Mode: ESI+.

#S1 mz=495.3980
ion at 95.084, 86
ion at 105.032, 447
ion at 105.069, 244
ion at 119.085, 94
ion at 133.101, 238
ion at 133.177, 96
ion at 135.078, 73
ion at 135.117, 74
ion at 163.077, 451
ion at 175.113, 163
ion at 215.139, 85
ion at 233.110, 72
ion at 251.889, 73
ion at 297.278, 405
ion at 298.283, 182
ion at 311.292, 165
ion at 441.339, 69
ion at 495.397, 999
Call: Fragments with one fitting formula: 135.117 C10H15+, 133.101 C10H13+, 119.085 C9H11+, 105.069 C8H9+, 95.084 C7H11+. Retention 643 s.

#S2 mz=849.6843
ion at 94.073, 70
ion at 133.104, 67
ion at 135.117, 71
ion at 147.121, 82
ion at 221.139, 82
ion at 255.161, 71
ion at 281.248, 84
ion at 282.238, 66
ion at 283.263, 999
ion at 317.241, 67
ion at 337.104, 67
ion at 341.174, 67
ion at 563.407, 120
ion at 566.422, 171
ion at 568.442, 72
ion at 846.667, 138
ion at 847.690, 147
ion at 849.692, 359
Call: Fragments with one fitting formula: 135.117 C10H15+. Retention 783 s.

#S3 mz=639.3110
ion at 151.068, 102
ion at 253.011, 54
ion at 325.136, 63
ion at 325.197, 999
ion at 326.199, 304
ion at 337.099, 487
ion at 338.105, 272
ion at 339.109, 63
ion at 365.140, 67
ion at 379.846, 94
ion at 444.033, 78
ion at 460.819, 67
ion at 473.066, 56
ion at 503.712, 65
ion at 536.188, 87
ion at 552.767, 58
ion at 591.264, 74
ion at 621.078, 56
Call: Formula candidates: C31H47N2O12+ 0.08. Retention 832 s.

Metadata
Organism: Homo sapiens
Mass spectrometer: maXis
Study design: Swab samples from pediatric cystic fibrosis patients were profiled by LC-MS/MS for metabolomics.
Sample: clinical group: pediatric cystic fibrosis; method: maXis LC-MS/MS
Study: Pediatric CF samples
MassIVE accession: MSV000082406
